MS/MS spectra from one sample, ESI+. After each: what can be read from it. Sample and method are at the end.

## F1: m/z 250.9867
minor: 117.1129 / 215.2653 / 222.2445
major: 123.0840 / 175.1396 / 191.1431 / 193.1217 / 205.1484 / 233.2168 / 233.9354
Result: Likely inorganic or metal-containing ion. A better scan would help confirm this. Estimated probability 0.78. Retention 89.4 min.

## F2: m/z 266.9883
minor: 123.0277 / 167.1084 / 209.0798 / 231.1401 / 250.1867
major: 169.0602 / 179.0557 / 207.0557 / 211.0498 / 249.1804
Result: Likely inorganic or metal-containing ion. A better scan would help confirm this. Estimated probability 0.78. Retention 89.1 min.

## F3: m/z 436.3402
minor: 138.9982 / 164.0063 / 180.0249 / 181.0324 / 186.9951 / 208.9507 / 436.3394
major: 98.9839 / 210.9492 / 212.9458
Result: Best ion formula, uncertain: C26H46NO4+. A better scan would help confirm this. Much of the strong signal is not assigned to this ion. Retention 88.8 min.

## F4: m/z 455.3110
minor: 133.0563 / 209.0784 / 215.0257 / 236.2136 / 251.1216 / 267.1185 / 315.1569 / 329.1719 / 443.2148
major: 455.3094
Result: Best ion formula, uncertain: C27H44NaO4+. Retention 89.0 min.

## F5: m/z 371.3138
minor: 123.0415 / 147.0647 [C6H11O4+] / 211.0929
major: 101.0594 [C5H9O2+] / 104.9921 / 111.0438 [C6H7O2+] / 116.9676 / 129.0541 [C6H9O3+] / 195.0354 / 285.0087
Result: [M+H]+ of C22H42O4; a weak lead is Di(2-ethylhexyl) adipate, CCCCC(CC)COC(=O)CCCCC(=O)OCC(CC)CCCC or something close to it. Estimated probability 0.67. Retention 89.1 min.
Structure candidates for C22H42O4 [M+H]+, most likely first: Di(2-ethylhexyl) adipate, CCCCC(CC)COC(=O)CCCCC(=O)OCC(CC)CCCC: 37%; Dioctyl adipate, CCCCCCCCOC(=O)CCCCC(=O)OCCCCCCCC: 5%; none of these: 58%

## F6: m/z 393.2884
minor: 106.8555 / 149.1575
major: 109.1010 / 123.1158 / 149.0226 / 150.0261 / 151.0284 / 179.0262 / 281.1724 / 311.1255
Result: Fragments with one fitting formula: 123.1158 C9H15+, 109.1010 C8H13+. Retention 89.3 min.

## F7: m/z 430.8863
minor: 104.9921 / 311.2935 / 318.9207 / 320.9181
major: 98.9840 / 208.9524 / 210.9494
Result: Likely inorganic or metal-containing ion. Estimated probability 0.80. Retention 88.8 min.

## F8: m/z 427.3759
minor: 139.1113 [C9H15O+] / 183.0623 / 185.1158 [C10H17O3+] / 223.0936 / 295.1505 / 312.9218 / 353.1923
major: 101.0594 [C5H9O2+] / 111.0437 [C6H7O2+] / 129.0541 [C6H9O3+]
Result: Ion C26H51O4+, likely [M+H]+ of C26H50O4; structure open. Estimated probability 0.95. Retention 89.2 min.
Structure candidates for C26H50O4 [M+H]+, most likely first: bis(8-methylnonyl) hexanedioate, CC(C)CCCCCCCOC(=O)CCCCC(=O)OCCCCCCCC(C)C: 21%; didecyl hexanedioate, CCCCCCCCCCOC(=O)CCCCC(=O)OCCCCCCCCCC: 8%; bis(5-methyl-2-propan-2-ylhexyl) hexanedioate, CC(C)CCC(COC(=O)CCCCC(=O)OCC(CCC(C)C)C(C)C)C(C)C: 3%; none of these: 68%

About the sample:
Sample origin: Mus musculus
Mass spectrometer: LTQ Orbitrap Velos
Method: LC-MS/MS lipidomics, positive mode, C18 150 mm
Time: 1 days
Strain: C57BL/6J
Material: brain cortex
Extract: MPLEx chloroform/methanol, lipid phase
Treatment: West Nile virus E218A mutant
Data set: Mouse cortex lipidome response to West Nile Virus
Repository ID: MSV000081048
